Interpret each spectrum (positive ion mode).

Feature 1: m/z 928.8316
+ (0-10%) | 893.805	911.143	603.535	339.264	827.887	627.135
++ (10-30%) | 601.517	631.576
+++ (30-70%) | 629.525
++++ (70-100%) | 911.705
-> The ion is C59H110NO6+. Much of the strong signal is not assigned to this ion. tR 1563 s.

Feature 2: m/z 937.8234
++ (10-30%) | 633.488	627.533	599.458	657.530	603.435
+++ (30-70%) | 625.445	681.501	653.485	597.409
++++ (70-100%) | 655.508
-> Ion formula probably C61H109O6+. Much of the strong signal is not assigned to this ion. tR 1720 s.

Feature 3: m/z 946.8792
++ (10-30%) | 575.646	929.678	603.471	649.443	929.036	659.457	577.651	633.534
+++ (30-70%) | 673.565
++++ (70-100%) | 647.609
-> Ion formula probably C60H116NO6+. tR 1768 s.

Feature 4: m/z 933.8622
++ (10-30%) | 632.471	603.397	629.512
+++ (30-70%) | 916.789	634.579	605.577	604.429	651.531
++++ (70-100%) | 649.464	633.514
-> Ion formula probably C58H113N2O6+. Another ion of the same compound would help confirm this. Much of the strong signal is not assigned to this ion. tR 1610 s.

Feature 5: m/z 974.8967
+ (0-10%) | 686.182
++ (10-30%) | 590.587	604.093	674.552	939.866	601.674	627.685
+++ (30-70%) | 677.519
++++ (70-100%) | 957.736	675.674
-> Ion formula probably C62H118NO6+. The selected precursor is its M+2 isotope peak. tR 1746 s.

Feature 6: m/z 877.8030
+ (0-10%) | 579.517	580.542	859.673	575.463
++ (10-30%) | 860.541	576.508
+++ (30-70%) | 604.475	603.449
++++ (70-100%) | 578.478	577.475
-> Ion formula probably C55H106NO6+. The selected precursor is its M+1 isotope peak. Estimated probability 0.58. tR 1535 s.

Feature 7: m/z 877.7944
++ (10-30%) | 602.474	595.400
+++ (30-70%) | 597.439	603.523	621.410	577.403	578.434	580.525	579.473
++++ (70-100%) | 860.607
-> Ion formula probably C54H105N2O6+. Another ion of the same compound would help confirm this. Much of the strong signal is not assigned to this ion. tR 1470 s.

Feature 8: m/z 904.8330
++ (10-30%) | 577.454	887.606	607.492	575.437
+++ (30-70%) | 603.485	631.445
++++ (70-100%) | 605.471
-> Ion formula probably C57H110NO6+. A better scan would help confirm this. Much of the strong signal is not assigned to this ion. tR 1655 s.

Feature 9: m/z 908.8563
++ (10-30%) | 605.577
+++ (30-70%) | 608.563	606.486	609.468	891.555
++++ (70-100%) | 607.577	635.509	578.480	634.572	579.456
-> Ion formula probably C57H112NO6+. The selected precursor is its M+2 isotope peak. tR 1727 s.

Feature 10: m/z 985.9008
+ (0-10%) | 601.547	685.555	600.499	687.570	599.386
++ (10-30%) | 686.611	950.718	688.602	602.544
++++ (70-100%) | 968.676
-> Ion formula probably C63H118NO6+. The selected precursor is its M+1 isotope peak. tR 1706 s.

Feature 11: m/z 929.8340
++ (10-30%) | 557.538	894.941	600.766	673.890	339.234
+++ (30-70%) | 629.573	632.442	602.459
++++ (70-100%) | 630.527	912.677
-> Ion formula probably C59H110NO6+. The selected precursor is its M+1 isotope peak. Estimated probability 0.56. tR 1541 s.

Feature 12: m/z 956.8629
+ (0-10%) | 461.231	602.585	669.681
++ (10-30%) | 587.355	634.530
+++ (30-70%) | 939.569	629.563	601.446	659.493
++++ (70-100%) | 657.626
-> Ion formula probably C61H114NO6+. Much of the strong signal is not assigned to this ion. tR 1605 s.

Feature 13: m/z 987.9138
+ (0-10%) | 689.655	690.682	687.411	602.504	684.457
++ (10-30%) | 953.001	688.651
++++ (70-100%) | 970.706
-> Ion formula probably C63H120NO6+. The selected precursor is its M+1 isotope peak. tR 1725 s.

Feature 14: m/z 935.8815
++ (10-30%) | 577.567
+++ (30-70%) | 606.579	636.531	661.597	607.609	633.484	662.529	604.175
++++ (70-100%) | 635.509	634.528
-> Ion formula probably C59H116NO6+. The selected precursor is its M+1 isotope peak. tR 1731 s.

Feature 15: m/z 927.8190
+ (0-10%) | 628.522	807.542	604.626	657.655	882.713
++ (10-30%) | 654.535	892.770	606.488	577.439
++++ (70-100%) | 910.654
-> Ion formula probably C59H108NO6+. The selected precursor is its M+1 isotope peak. tR 1536 s.

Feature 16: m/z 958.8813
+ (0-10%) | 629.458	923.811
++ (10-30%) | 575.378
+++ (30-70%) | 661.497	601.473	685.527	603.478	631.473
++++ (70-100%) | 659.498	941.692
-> Ion formula probably C61H116NO6+. Much of the strong signal is not assigned to this ion. tR 1699 s.

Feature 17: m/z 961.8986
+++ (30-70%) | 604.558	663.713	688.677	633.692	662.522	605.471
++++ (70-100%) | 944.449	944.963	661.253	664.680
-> Ion formula probably C61H118NO6+. The selected precursor is its M+1 isotope peak. tR 1711 s.

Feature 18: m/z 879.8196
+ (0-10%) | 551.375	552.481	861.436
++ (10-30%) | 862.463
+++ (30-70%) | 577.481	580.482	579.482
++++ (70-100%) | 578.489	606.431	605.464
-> Ion formula probably C55H108NO6+. The selected precursor is its M+1 isotope peak. tR 1624 s.

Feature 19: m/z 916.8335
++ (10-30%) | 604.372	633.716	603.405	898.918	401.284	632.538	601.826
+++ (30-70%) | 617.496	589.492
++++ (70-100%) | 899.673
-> Ion formula probably C58H110NO6+. Much of the strong signal is not assigned to this ion. tR 1611 s.

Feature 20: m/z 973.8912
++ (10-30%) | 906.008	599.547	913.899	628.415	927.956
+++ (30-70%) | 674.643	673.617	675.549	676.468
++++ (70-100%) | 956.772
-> Ion formula probably C61H117N2O6+. Another ion of the same compound would help confirm this. Much of the strong signal is not assigned to this ion. tR 1670 s.

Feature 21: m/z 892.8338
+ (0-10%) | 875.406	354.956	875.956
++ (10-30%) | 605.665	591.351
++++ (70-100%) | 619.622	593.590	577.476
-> Ion formula probably C56H110NO6+. A better scan would help confirm this. Estimated probability 0.89. tR 1665 s.
Peak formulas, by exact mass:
- 605.665 C42H85O+
- 593.590 C39H77O3+

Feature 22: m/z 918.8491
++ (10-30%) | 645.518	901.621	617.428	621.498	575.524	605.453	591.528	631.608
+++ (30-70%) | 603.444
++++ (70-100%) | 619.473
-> Ion formula probably C58H112NO6+. Much of the strong signal is not assigned to this ion. tR 1690 s.

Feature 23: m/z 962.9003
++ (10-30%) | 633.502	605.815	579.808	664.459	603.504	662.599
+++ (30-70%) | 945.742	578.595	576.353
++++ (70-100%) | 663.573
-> Ion formula probably C61H118NO6+. The selected precursor is its M+2 isotope peak. tR 1772 s.

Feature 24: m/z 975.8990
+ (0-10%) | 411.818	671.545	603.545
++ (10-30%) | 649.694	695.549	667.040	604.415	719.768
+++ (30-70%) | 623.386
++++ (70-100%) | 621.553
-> Ion formula probably C61H119N2O6+. Another ion of the same compound would help confirm this. Estimated probability 0.59. tR 1709 s.
Peak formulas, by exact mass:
- 719.768 C49H99O2+
- 649.694 C43H89N2O+
- 621.553 C38H73N2O4+
- 603.545 C38H71N2O3+

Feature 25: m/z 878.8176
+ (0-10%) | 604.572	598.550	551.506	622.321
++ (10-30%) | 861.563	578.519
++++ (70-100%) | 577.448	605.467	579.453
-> Ion formula probably C55H108NO6+. Much of the strong signal is not assigned to this ion. tR 1677 s.

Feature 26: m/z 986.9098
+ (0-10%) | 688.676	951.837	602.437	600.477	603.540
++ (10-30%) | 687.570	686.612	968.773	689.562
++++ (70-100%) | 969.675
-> Ion formula probably C63H120NO6+. Much of the strong signal is not assigned to this ion. tR 1707 s.

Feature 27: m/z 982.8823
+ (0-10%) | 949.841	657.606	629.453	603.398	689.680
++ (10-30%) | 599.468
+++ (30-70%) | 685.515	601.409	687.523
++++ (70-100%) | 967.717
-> Ion formula probably C63H116NO6+. Much of the strong signal is not assigned to this ion. tR 1692 s.

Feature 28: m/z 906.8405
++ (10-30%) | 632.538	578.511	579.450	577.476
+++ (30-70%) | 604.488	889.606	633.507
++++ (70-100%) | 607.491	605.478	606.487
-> Ion formula probably C57H110NO6+. The selected precursor is its M+2 isotope peak. tR 1644 s.

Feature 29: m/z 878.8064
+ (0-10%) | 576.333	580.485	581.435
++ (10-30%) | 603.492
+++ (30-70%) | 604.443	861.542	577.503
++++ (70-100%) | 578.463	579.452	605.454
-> Ion formula probably C55H106NO6+. The selected precursor is its M+2 isotope peak. tR 1528 s.

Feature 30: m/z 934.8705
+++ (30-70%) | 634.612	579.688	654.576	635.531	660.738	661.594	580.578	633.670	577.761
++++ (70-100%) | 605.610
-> Ion formula probably C59H116NO6+. A better scan would help confirm this. tR 1667 s.

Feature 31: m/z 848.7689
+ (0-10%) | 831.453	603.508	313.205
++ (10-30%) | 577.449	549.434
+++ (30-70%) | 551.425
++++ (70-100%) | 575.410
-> Ion formula probably C53H102NO6+. A better scan would help confirm this. Much of the strong signal is not assigned to this ion. tR 1472 s.

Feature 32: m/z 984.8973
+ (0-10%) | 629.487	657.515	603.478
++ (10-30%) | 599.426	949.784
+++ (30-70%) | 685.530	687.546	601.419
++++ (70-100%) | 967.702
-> Ion formula probably C63H118NO6+. Much of the strong signal is not assigned to this ion. tR 1696 s.

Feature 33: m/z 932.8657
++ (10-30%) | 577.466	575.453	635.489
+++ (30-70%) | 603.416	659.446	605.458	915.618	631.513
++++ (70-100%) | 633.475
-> Ion formula probably C59H114NO6+. A better scan would help confirm this. Much of the strong signal is not assigned to this ion. tR 1679 s.

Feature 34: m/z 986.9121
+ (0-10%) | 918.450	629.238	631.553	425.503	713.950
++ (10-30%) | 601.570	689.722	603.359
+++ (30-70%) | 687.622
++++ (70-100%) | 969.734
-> Ion formula probably C63H120NO6+. Much of the strong signal is not assigned to this ion. tR 1770 s.

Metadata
Sample origin: Mus musculus
Mass spectrometer: LTQ-FT Thermo Scientific
Material: hepatocyte lipid droplets
Treatment: fasted, normal chow diet
Method: TG positive mode LC-MS, LTQ ion trap
Genotype: wild type
Project: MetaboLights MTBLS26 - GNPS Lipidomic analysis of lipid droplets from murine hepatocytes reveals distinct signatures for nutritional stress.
Keywords: murine
